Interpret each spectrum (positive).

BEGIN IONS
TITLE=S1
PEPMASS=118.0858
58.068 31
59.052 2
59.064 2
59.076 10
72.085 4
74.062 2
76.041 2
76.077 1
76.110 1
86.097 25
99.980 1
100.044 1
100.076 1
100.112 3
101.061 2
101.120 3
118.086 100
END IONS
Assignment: Ion formula C5H12NO2+; adduct and structure open. Retention time: 18.1 min.

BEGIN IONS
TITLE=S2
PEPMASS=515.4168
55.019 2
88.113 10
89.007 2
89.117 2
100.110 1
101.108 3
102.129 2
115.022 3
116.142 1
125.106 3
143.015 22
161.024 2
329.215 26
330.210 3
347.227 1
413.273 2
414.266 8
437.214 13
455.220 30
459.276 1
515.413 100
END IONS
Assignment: Fragments with one fitting formula: 102.129 C6H16N+, 101.108 C5H13N2+, 88.113 C5H14N+. No formula scored well. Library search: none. Retention time: 14.4 min.

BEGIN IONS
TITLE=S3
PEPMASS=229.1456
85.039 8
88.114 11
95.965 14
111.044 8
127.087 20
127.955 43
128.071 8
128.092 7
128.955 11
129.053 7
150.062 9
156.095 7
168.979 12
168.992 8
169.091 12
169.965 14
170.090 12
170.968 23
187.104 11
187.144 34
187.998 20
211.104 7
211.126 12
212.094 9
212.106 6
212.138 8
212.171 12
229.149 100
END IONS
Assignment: No formula scored well. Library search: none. Retention time: 14.6 min.

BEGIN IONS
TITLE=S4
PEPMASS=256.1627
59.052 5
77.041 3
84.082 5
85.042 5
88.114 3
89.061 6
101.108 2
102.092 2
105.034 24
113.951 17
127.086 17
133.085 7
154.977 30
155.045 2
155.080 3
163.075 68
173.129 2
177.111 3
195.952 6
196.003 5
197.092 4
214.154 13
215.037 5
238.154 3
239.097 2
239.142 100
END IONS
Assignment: Precursor loses C2H2O to 214.154. Fragments with one fitting formula: 89.061 C4H9O2+. No formula scored well. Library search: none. Retention time: 16.2 min.

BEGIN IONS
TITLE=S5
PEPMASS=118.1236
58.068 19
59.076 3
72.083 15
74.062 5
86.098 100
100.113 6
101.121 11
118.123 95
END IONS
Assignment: Precursor loses CH4O to 86.098, C2H6O to 72.083. No formula scored well. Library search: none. Retention time: 17.8 min.

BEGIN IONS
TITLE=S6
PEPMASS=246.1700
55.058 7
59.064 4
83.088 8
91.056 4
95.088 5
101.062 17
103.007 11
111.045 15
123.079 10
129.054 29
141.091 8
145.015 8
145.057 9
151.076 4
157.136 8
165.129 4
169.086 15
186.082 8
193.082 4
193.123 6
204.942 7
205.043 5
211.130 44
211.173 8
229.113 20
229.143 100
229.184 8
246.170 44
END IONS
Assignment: Precursor loses NH3 to 229.143. Fragments with one fitting formula: 141.091 C8H13O2+. No formula scored well. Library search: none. Retention time: 18.3 min.

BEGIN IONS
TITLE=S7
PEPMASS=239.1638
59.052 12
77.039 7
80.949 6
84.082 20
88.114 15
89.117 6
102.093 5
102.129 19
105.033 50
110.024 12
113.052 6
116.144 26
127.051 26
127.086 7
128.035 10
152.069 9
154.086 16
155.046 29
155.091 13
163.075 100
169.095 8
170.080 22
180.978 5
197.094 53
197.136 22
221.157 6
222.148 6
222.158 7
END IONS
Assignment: Fragments with one fitting formula: 116.144 C7H18N+, 102.129 C6H16N+, 77.039 C6H5+. No formula scored well. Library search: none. Retention time: 15.4 min.

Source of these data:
Species: Homo sapiens
Run details: material: postmortem serum; method: positive mode; clinical group: Sudden Infant Death Syndrome
Title: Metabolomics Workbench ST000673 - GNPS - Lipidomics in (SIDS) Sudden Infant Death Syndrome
